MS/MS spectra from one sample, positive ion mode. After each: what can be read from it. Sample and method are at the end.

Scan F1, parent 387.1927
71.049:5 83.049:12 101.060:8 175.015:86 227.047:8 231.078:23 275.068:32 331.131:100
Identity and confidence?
Ranked ion formulas (unconfirmed): C19H32O6P+, score 0.57; C24H28NaO3+, score 0.10. Under C19H32O6P+: main product ions: 331.131 C15H24O6P+, 275.068 C11H16O6P+, 231.078 C10H16O4P+, 227.047 C10H12O4P+, 175.015 C6H8O4P+, 101.060 C5H9O2+, 83.049 C5H7O+, 71.049 C4H7O+. Losses from the precursor: C4H8 to 331.131. Retention time: 16.1 min.

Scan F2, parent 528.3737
59.049:6[C3H7O+] 73.065:83[C4H9O+] 87.044:14[C4H7O2+] 117.091:3 145.086:100[C7H13O3+]
What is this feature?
C25H54NO10+; most likely C25H50O10 as [M+NH4]+. No structure assigned. Retention time: 15.5 min.

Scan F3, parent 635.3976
117.054:4 563.268:6 563.305:8[C25H48NaO12+] 563.377:100 564.380:23
Annotation?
C30H60NaO12+; most likely C30H60O12 as [M+Na]+. No structure assigned. A better scan would help confirm this. Retention time: 15.5 min.

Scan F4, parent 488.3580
86.097:4 104.107:100[C5H14NO+] 105.110:5 132.102:31[C6H14NO2+] 178.107:11[C7H16NO4+] 488.358:25[precursor]
Identity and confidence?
[M+H]+ of C26H49NO7; probably CCCCCCC=CCCCCCCCC(=O)OCC(O)COC(OCC[N+](C)(C)C)C(=O)[O-] or a near isomer. Retention time: 16.3 min.
Ranked candidates for C26H49NO7 [M+H]+: CCCCCCC=CCCCCCCCC(=O)OCC(O)COC(OCC[N+](C)(C)C)C(=O)[O-] (0.77) | other (0.23)

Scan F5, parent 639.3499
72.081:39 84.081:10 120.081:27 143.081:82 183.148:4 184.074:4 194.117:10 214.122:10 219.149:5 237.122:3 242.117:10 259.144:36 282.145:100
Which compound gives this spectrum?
Ranked ion formulas (unconfirmed): C33H47N6O7+, score 0.14. Small ions: 143.081 C6H11N2O2+, 120.081 C8H10N+, 84.081 C5H10N+, 72.081 C4H10N+. Retention time: 15.8 min.

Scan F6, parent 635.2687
133.029:3 149.023:100[C8H5O3+] 189.055:40[C11H9O3+] 193.049:37[C10H9O4+] 207.065:31[C11H11O4+] 233.081:6[C13H13O4+] 247.096:6[C14H15O4+] 255.085:24[C12H15O6+] 295.118:34[C15H19O6+] 323.149:21[C17H23O6+] 341.066:16[C18H13O7+] 355.081:5[C19H15O7+] 385.090:6 403.181:4 443.142:4 519.198:4 563.396:12
What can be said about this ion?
Ion formula probably C32H43O13+. Another ion of the same compound would help confirm this. Retention time: 16.0 min.

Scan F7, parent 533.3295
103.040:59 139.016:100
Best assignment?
C25H50NaO10+; most likely C25H50O10 as [M+Na]+. No structure assigned. Another ion of the same compound would help confirm this. Retention time: 15.5 min.

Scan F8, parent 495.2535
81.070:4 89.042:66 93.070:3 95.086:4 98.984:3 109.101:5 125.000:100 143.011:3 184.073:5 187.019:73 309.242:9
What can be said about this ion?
Ranked ion formulas (unconfirmed): C28H40NaO4S+, score 0.15. Small ions: 109.101 C8H13+. Retention time: 15.9 min.

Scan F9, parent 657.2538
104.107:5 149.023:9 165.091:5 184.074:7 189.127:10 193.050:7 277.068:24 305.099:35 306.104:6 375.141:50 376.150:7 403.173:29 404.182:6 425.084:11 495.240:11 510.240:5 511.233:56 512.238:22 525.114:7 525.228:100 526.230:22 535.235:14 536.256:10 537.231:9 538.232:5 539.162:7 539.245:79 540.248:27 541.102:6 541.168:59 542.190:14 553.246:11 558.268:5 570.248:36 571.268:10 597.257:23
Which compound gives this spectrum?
Ion formula probably C32H42NaO13+. A better scan would help confirm this. Retention time: 16.1 min.

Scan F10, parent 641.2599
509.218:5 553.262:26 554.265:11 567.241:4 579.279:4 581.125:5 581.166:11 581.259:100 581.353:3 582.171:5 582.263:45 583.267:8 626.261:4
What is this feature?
Ion formula probably C35H37N4O8+. A better scan would help confirm this. Retention time: 16.1 min.

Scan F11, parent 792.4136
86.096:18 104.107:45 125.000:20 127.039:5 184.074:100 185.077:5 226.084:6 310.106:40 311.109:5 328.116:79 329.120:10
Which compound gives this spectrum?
Small ions: 104.107 C5H14NO+, 86.096 C5H12N+. Retention time: 15.4 min.

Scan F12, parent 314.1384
268.097:62[C16H14NO3+] 269.100:7 286.107:100[C16H16NO4+] 287.111:11
Best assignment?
Likely Coumarin 314, CCOC(=O)c1cc2cc3c4c(c2oc1=O)CCCN4CCC3 (C18H19NO4, [M+H]+). Retention time: 15.6 min.
Ranked candidates for C18H19NO4 [M+H]+: Coumarin 314, CCOC(=O)c1cc2cc3c4c(c2oc1=O)CCCN4CCC3 (0.86) | other (0.14)

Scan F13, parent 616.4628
57.033:3 59.049:100[C3H7O+] 77.060:3 97.065:4 99.080:8[C6H11O+] 101.096:3 104.107:4 115.075:9[C6H11O2+] 117.091:51[C6H13O2+] 122.071:4 129.091:3 131.070:3 149.024:4 175.133:7[C9H19O3+] 184.074:11[C9H12O4+•]
Which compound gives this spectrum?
Likely PPG (10), CC(O)COC(C)COC(C)COC(C)COC(C)COC(C)COC(C)COC(C)COC(C)COC(C)CO (C30H62O11, [M+NH4]+). Retention time: 15.5 min.
Ranked candidates for C30H62O11 [M+NH4]+: PPG (10), CC(O)COC(C)COC(C)COC(C)COC(C)COC(C)COC(C)COC(C)COC(C)COC(C)CO (0.79) | CC(O)COC(C)COC(C)COC(C)COC(C)COCC(C)OCC(C)OCC(C)OCC(C)OCC(C)O (0.06) | other (0.15)

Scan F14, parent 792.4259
198.052:4 241.131:3 253.132:5 303.144:5 304.126:6 320.144:4 352.199:9[C19H27N3NaO2+] 354.215:7[C19H29N3NaO2+] 375.141:4 375.159:3 375.201:100 376.204:19 380.194:19[C20H27N3NaO3+] 381.196:4 398.206:21 399.210:4 403.196:5 421.207:4 465.284:4 491.262:9 509.273:8 511.290:12 522.284:22 523.274:10[C23H40N4NaO8+] 524.285:3 568.295:9 605.365:4 633.365:6[C36H49N4O6+] 635.380:5[C36H51N4O6+] 661.363:12[C31H52N5NaO9+•] 662.366:4 679.374:15 680.375:6
Annotation?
C39H59N7NaO9+; most likely C39H59N7O9 as [M+Na]+. No structure assigned. Retention time: 15.8 min.

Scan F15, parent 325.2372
67.054:16[C5H7+] 79.054:14[C6H7+] 81.070:39[C6H9+] 85.065:6[C5H9O+] 91.054:6[C7H7+] 93.070:34[C7H9+] 95.085:36[C7H11+] 99.080:8[C6H11O+] 105.070:6[C8H9+] 107.086:29[C8H11+] 109.101:29[C8H13+] 119.086:10[C9H11+] 121.101:52[C9H13+] 123.117:32[C9H15+] 131.086:13[C10H11+] 133.101:19[C10H13+] 135.117:100[C10H15+] 136.120:9 137.133:19[C10H17+] 145.101:16[C11H13+] 147.117:16[C11H15+] 149.097:6[C10H13O+] 149.133:52[C11H17+] 159.117:23[C12H15+] 161.133:7[C12H17+] 163.112:8[C11H15O+] 163.148:6[C12H19+] 173.133:21[C13H17+] 177.128:7[C12H17O+] 189.164:11[C14H21+] 205.195:32[C15H25+] 215.180:45[C16H23+] 216.183:6 233.190:56[C16H25O+] 234.194:8 251.201:13[C16H27O2+]
Which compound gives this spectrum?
Likely the lipid MG 16:3 (C19H32O4, [M+H]+). Retention time: 16.2 min.

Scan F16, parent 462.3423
86.096:3 104.107:100[C5H14NO+] 105.110:6 132.102:25[C6H14NO2+] 462.343:30[precursor]
What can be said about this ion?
[M+H]+ of C24H47NO7; a weak lead is LDGCC 14:0, CCCCCCCCCCCCCC(=O)OCC(O)COC(OCC[N+](C)(C)C)C(=O)[O-] or something close to it. Retention time: 16.2 min.
Ranked candidates for C24H47NO7 [M+H]+: LDGCC 14:0, CCCCCCCCCCCCCC(=O)OCC(O)COC(OCC[N+](C)(C)C)C(=O)[O-] (0.63) | other (0.37)

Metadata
Source given for the study: environmental samples
MS platform: Q Exactive
Preparation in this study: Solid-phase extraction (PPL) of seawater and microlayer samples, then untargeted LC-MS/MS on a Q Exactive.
Material: total organic matter
Setting: seaspray mesocosm
Extract: solid-phase extraction (PPL)
Study: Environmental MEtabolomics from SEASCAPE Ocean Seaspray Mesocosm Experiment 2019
